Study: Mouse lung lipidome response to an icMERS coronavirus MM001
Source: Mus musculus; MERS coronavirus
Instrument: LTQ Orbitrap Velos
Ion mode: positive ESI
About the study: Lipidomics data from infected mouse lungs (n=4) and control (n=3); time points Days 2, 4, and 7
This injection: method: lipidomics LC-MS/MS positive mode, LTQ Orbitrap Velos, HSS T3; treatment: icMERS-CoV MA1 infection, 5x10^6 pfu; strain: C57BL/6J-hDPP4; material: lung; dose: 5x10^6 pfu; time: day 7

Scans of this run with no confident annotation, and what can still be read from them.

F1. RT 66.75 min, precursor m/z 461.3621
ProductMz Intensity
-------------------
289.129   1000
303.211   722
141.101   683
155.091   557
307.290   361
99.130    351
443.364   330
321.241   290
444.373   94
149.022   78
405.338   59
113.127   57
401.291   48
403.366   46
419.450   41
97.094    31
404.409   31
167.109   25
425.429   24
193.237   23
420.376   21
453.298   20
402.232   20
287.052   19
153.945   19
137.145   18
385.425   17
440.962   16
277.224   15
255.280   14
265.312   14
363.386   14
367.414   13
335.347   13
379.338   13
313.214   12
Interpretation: Ion formula C29H49O4+; adduct and structure open. A better scan would help confirm this. Much of the strong signal is not assigned to this ion.

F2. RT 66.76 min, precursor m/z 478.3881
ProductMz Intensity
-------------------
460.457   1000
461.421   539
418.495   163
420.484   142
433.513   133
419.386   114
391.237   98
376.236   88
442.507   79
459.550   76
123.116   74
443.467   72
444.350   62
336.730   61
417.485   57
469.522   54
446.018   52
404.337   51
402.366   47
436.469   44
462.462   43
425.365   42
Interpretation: Ion formula C29H52NO4+; adduct and structure open. This ion alone may not settle the call.

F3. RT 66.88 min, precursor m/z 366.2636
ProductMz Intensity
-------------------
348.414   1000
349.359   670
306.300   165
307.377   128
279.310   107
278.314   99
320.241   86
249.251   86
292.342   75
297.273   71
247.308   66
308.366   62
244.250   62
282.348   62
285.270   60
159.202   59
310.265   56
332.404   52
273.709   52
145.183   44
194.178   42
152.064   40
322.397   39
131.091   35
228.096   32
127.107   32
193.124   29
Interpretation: Tentative composition C21H36NO4+. Much of the strong signal is not assigned to this ion.

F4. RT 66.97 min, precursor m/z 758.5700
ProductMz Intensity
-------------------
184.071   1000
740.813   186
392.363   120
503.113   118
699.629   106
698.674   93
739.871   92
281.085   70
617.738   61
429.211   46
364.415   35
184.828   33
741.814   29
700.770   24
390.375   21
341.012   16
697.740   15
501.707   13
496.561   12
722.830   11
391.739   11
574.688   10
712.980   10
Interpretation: Ion formula C42H81NO8P+; adduct and structure open.

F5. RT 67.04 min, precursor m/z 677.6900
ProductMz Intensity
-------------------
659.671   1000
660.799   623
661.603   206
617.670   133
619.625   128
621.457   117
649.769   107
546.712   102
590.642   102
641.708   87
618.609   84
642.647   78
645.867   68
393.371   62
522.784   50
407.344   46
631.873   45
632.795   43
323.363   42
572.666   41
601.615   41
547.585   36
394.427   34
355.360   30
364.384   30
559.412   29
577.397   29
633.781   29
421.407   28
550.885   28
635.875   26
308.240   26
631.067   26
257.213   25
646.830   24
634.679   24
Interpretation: Tentative composition C44H89N2O2+. This ion alone may not settle the call.

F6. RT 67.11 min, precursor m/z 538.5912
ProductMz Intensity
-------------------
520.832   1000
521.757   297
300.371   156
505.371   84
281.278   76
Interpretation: Tentative composition C36H76NO+.

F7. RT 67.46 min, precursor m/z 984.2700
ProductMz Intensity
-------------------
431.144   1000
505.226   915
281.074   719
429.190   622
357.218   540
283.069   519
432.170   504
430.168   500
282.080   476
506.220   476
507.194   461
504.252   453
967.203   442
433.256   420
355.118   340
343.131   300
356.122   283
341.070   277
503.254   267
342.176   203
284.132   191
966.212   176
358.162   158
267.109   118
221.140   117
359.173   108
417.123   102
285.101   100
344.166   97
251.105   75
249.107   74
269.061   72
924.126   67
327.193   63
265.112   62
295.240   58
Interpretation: Reads as siloxane background ion. A better scan would help confirm this.

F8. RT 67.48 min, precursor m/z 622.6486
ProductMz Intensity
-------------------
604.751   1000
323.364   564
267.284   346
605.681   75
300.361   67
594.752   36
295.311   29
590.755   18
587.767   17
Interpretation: Tentative composition C41H84NO2+. A better scan would help confirm this. Much of the strong signal is not assigned to this ion.

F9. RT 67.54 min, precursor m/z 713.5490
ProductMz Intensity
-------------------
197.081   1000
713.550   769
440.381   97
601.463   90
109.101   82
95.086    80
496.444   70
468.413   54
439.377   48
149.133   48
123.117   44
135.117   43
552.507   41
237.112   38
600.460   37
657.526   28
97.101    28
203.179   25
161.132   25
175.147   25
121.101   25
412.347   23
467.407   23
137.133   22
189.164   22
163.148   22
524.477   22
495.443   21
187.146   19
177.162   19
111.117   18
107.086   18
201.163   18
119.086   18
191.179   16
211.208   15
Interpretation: Small ions: 109.101 C8H13+, 95.086 C7H11+.

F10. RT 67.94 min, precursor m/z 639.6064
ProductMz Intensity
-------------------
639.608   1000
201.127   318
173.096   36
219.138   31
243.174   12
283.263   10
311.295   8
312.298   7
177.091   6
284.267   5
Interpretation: Formula candidates: C44H79O2+ (89% of fragment height). If right, neutral C44H78O2, [M+H]+. Assuming C44H79O2+: fragments: 219.138 C14H19O2+, 201.127 C14H17O+, 173.096 C12H13O+.

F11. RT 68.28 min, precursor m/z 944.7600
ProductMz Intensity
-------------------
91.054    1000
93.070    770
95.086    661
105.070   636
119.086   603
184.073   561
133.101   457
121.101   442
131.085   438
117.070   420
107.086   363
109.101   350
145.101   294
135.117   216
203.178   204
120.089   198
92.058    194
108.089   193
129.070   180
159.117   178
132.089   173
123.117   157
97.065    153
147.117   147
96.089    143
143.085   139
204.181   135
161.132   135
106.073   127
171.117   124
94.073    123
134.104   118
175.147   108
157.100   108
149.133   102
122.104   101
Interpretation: Small ions: 171.117 C13H15+, 161.132 C12H17+, 159.117 C12H15+, 149.133 C11H17+, 147.117 C11H15+, 145.101 C11H13+, 143.085 C11H11+, 135.117 C10H15+, 133.101 C10H13+, 131.085 C10H11+, 129.070 C10H9+, 123.117 C9H15+, 121.101 C9H13+, 119.086 C9H11+, 117.070 C9H9+, 109.101 C8H13+, 107.086 C8H11+, 105.070 C8H9+, 95.086 C7H11+, 93.070 C7H9+, 91.054 C7H7+.

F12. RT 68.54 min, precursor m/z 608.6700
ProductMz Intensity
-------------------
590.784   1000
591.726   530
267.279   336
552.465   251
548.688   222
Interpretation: Tentative composition C41H86NO+.

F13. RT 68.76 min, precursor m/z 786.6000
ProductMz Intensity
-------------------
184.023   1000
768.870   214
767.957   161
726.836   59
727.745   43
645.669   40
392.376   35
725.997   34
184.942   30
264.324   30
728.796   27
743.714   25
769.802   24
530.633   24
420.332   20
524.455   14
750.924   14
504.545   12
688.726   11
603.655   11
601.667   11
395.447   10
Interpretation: Tentative composition C44H85NO8P+.
Peaks:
m/z 184.023 C7H6NO5+

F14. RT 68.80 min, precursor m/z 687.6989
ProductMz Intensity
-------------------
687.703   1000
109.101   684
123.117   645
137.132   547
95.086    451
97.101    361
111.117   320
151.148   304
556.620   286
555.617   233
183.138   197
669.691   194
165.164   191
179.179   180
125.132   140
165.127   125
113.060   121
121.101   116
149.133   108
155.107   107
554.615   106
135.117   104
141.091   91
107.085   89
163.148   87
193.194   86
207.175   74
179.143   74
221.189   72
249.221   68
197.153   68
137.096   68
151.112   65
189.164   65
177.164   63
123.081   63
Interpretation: Mass differences fit H2O to 669.691. Formula candidates: C47H91O2+ (86% of fragment height). Assuming C47H91O2+: main product ions: 669.691 C47H89O+, 249.221 C17H29O+, 221.189 C15H25O+, 207.175 C14H23O+, 197.153 C12H21O2+, 193.194 C14H25+, 189.164 C14H21+, 183.138 C11H19O2+, 179.179 C13H23+, 179.143 C12H19O+, 177.164 C13H21+, 165.164 C12H21+, 165.127 C11H17O+, 163.148 C12H19+, 155.107 C9H15O2+, 151.148 C11H19+, 151.112 C10H15O+, 149.133 C11H17+, 141.091 C8H13O2+, 137.132 C10H17+, 137.096 C9H13O+, 135.117 C10H15+, 125.132 C9H17+, 123.117 C9H15+, 123.081 C8H11O+, 121.101 C9H13+, 113.060 C6H9O2+, 111.117 C8H15+, 109.101 C8H13+, 107.085 C8H11+, 97.101 C7H13+, 95.086 C7H11+.

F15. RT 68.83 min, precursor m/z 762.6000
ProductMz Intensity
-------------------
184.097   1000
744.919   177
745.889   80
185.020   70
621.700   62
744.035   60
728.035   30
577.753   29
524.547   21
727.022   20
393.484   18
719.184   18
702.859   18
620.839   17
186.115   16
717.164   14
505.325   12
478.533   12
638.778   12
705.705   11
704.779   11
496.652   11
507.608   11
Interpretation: Probably PC 34:0, C42H84NO8P, as [M+H]+.
Peaks:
m/z 185.020 C4H10O6P+
m/z 184.097 C9H14NO3+

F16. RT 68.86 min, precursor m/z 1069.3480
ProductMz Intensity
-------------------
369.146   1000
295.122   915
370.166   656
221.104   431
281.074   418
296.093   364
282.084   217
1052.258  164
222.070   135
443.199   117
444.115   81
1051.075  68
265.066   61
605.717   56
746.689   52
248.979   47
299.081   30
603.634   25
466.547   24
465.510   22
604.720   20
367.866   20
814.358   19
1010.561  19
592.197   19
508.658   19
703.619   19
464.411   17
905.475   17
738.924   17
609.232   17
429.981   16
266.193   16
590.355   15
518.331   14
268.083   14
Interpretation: Reads as siloxane background ion. A better scan would help confirm this.
